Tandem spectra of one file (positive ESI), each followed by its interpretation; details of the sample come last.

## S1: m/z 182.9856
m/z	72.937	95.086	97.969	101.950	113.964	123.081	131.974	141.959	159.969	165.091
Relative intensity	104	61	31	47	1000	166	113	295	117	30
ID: Likely inorganic or metal-containing ion. Confidence 0.80. Observed at 327 s.

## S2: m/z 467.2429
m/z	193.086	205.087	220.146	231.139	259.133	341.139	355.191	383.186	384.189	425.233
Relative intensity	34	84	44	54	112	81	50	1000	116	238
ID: Tentative composition C28H35O6+. Confidence 0.84. Observed at 328 s.

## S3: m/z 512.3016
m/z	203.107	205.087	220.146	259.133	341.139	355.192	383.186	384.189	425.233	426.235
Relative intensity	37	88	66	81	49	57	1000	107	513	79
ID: Tentative composition C30H42NO6+. Another ion of the same compound would help confirm this. Confidence 0.53. Observed at 328 s.

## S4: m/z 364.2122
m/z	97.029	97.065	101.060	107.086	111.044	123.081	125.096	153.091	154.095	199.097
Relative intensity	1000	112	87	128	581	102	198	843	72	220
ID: Tentative composition C20H30NO5+. Confidence 0.89. Observed at 330 s.

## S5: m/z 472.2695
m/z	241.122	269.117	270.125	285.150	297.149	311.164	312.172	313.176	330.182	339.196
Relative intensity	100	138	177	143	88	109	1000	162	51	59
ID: C27H38NO6+; most likely C27H34O6 as [M+NH4]+. No structure assigned. Confidence 0.87. Observed at 330 s.

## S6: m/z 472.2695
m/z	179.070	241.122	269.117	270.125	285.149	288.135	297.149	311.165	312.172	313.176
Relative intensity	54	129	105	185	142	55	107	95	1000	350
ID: C27H38NO6+; most likely C27H34O6 as [M+NH4]+. No structure assigned. Confidence 0.87. Observed at 330 s.

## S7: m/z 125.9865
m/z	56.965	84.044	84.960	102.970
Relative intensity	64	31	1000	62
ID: Reads as calcium adduct ion (CaC3H4NO2+). Confidence 0.65. Observed at 331 s.

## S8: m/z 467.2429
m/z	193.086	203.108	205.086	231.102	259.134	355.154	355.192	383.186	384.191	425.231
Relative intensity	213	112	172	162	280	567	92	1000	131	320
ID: Tentative composition C28H35O6+. Confidence 0.84. Observed at 333 s.

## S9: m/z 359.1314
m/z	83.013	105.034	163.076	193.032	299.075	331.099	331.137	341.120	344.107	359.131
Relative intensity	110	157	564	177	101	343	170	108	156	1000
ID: Tentative composition C20H23O4S+. Confidence 0.55. Observed at 333 s.

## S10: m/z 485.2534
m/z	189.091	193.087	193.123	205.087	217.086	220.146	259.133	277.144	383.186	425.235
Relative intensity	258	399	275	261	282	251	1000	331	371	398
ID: C28H37O7+; most likely C28H36O7 as [M+H]+. No structure assigned. Confidence 0.89. Observed at 335 s.
Candidates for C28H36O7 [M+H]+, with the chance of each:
- CCCc1c(OCCCOc2ccc(C(C)=O)c(OC)c2CCC)ccc2c1OC(C(=O)O)CC2, p=39%
- other, p=61%

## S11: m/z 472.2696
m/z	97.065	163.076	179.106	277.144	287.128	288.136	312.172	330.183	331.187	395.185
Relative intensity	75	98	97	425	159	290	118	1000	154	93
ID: Tentative composition C27H38NO6+. Confidence 0.59. Observed at 335 s.

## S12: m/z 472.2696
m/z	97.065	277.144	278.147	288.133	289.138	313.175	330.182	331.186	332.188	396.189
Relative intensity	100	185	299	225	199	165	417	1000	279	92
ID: Tentative composition C27H38NO6+. This scan alone may not settle the call. Much of the strong signal is not assigned to this ion. Observed at 336 s.

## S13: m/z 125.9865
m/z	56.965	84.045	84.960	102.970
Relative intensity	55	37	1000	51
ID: Reads as calcium adduct ion (CaC3H4NO2+). Confidence 0.65. Observed at 337 s.

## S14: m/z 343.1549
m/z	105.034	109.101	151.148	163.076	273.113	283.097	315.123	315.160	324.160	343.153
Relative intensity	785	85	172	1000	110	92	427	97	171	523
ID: Tentatively Di(propylene glycol) dibenzoate, CC(COCC(C)OC(=O)c1ccccc1)OC(=O)c1ccccc1 (C20H22O5, [M+H]+). This scan alone may not settle the call. Confidence 0.60. Observed at 340 s.
Candidates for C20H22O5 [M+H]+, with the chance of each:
- Di(propylene glycol) dibenzoate, CC(COCC(C)OC(=O)c1ccccc1)OC(=O)c1ccccc1, p=60%
- Cc1ccc2c(c1C(=O)C=CC(C)(C)O)C(=O)C(O)=C(C(C)C)C2=O, p=8%
- triptobenzene K, CC(C)c1cc(O)c2c(c1O)C(=O)CC1C3=C(CCC21C)C(=O)OC3, p=5%
- 2-(2-benzoyloxypropoxy)propyl benzoate, CC(COC(=O)c1ccccc1)OCC(C)OC(=O)c1ccccc1, p=3%
- other, p=24%

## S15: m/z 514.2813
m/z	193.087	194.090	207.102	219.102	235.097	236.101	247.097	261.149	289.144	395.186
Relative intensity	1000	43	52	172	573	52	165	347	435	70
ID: Tentative composition C29H40NO7+. Confidence 0.58. Observed at 342 s.

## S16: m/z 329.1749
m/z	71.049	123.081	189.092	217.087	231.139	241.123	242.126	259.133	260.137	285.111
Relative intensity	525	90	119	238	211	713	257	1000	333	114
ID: C20H25O4+; most likely C20H24O4 as [M+H]+. No structure assigned. Confidence 0.86. Observed at 343 s.

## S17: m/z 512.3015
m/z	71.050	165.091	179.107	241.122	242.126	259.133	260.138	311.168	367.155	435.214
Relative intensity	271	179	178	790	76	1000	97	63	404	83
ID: Tentative composition C30H42NO6+. Confidence 0.78. Observed at 344 s.

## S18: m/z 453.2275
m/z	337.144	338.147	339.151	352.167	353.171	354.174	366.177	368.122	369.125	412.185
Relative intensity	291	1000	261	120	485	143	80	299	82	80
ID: Tentative composition C27H33O6+. This scan alone may not settle the call. Much of the strong signal is not assigned to this ion. Observed at 346 s.

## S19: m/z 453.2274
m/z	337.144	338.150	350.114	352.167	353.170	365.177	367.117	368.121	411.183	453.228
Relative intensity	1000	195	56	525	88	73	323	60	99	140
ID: C27H33O6+; most likely C27H32O6 as [M+H]+. No structure assigned. Confidence 0.89. Observed at 346 s.

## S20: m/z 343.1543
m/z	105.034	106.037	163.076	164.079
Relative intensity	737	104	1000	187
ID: Tentatively Di(propylene glycol) dibenzoate, CC(COCC(C)OC(=O)c1ccccc1)OC(=O)c1ccccc1 (C20H22O5, [M+H]+). Confidence 0.61. Observed at 349 s.
Candidates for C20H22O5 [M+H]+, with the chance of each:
- Di(propylene glycol) dibenzoate, CC(COCC(C)OC(=O)c1ccccc1)OC(=O)c1ccccc1, p=61%
- 2-(2-benzoyloxypropoxy)propyl benzoate, CC(COC(=O)c1ccccc1)OCC(C)OC(=O)c1ccccc1, p=11%
- 3-(3-benzoyloxypropoxy)propyl benzoate, O=C(OCCCOCCCOC(=O)c1ccccc1)c1ccccc1, p=10%
- 2-(1-benzoyloxypropan-2-yloxy)propyl benzoate, CC(COC(=O)c1ccccc1)OC(C)COC(=O)c1ccccc1, p=9%
- other, p=9%

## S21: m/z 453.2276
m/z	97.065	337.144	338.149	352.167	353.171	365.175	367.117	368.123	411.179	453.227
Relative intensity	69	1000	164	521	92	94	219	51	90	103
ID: C27H33O6+; most likely C27H32O6 as [M+H]+. No structure assigned. Confidence 0.88. Observed at 351 s.

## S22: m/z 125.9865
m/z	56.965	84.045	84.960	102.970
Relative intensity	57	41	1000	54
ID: Reads as calcium adduct ion (CaC3H4NO2+). Confidence 0.65. Observed at 352 s.

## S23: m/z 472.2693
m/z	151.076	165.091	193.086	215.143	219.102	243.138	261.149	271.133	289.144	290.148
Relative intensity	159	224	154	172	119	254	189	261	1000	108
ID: C27H38NO6+; most likely C27H34O6 as [M+NH4]+. No structure assigned. Confidence 0.87. Observed at 356 s.

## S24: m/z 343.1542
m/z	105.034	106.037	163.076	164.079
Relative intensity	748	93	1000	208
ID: Tentatively Di(propylene glycol) dibenzoate, CC(COCC(C)OC(=O)c1ccccc1)OC(=O)c1ccccc1 (C20H22O5, [M+H]+). Class: Benzene and substituted derivatives. Confidence 0.61. Observed at 357 s.
Candidates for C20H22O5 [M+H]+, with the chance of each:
- Di(propylene glycol) dibenzoate, CC(COCC(C)OC(=O)c1ccccc1)OC(=O)c1ccccc1, p=61%
- 2-(2-benzoyloxypropoxy)propyl benzoate, CC(COC(=O)c1ccccc1)OCC(C)OC(=O)c1ccccc1, p=11%
- 3-(3-benzoyloxypropoxy)propyl benzoate, O=C(OCCCOCCCOC(=O)c1ccccc1)c1ccccc1, p=10%
- 2-(1-benzoyloxypropan-2-yloxy)propyl benzoate, CC(COC(=O)c1ccccc1)OC(C)COC(=O)c1ccccc1, p=9%
- other, p=9%

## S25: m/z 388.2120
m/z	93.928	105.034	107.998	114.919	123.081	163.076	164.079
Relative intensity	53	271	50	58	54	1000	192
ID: Tentative composition C22H30NO5+. Confidence 0.90. Observed at 358 s.

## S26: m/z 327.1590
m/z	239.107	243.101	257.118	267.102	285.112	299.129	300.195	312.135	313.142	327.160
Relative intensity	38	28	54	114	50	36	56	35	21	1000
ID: C20H23O4+; most likely C20H22O4 as [M+H]+. No structure assigned. Confidence 0.83. Observed at 359 s.
Candidates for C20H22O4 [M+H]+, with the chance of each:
- Uncinatone, CC1=C(C)C2=CC(=O)c3c(O)c4c(c(O)c3C2(C)CC1)OC(C)C4, p=11%
- CC(C)c1ccc2c(c1O)C(=O)CC1C3=C(CCC21C)COC3=O, p=6%
- 5,5-Diisopropyl-2,2'-dimethylbiphenyl-3,3',4,4'-tetrone, CC1=C(C2=C(C)C(=O)C(=O)C(C(C)C)=C2)C=C(C(C)C)C(=O)C1=O, p=4%
- CC(C)c1cc2c(c(O)c1O)C=C1C=CC(=O)C(C)(C)C1CC2=O, p=3%
- other, p=76%

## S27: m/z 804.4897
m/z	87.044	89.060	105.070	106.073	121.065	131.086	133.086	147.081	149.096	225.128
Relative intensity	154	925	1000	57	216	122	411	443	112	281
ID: C44H70NO12+; most likely C44H66O12 as [M+NH4]+. No structure assigned. Confidence 0.72. Observed at 361 s.

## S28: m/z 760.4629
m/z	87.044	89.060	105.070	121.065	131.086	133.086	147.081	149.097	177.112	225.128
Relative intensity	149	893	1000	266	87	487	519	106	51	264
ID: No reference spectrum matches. No confident formula. By mass alone: 133.086 C6H13O3+, 105.070 C8H9+, 89.060 C4H9O2+. Observed at 361 s.

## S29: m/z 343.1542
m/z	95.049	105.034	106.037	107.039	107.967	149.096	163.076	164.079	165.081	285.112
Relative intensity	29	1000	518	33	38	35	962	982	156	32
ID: Tentatively Di(propylene glycol) dibenzoate, CC(COCC(C)OC(=O)c1ccccc1)OC(=O)c1ccccc1 (C20H22O5, [M+H]+). Class: Benzene and substituted derivatives. Confidence 0.59. Observed at 361 s.
Candidates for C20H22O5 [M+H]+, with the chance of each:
- Di(propylene glycol) dibenzoate, CC(COCC(C)OC(=O)c1ccccc1)OC(=O)c1ccccc1, p=59%
- 2-(2-benzoyloxypropoxy)propyl benzoate, CC(COC(=O)c1ccccc1)OCC(C)OC(=O)c1ccccc1, p=11%
- 3-(3-benzoyloxypropoxy)propyl benzoate, O=C(OCCCOCCCOC(=O)c1ccccc1)c1ccccc1, p=10%
- 2-(1-benzoyloxypropan-2-yloxy)propyl benzoate, CC(COC(=O)c1ccccc1)OC(C)COC(=O)c1ccccc1, p=9%
- other, p=11%

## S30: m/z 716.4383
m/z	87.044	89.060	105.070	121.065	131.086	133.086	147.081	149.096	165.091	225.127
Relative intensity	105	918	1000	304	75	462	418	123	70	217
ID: Tentative composition C40H62NO10+. Confidence 0.57. Observed at 362 s.

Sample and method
Source: Homo sapiens
Instrument: Q Exactive
Method: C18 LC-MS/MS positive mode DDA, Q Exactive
Treatment: peroxymonosulfate bleaching
Material: tooth crown (enamel and dentin)
Study: phase 3 300 human teeth samples
Keywords: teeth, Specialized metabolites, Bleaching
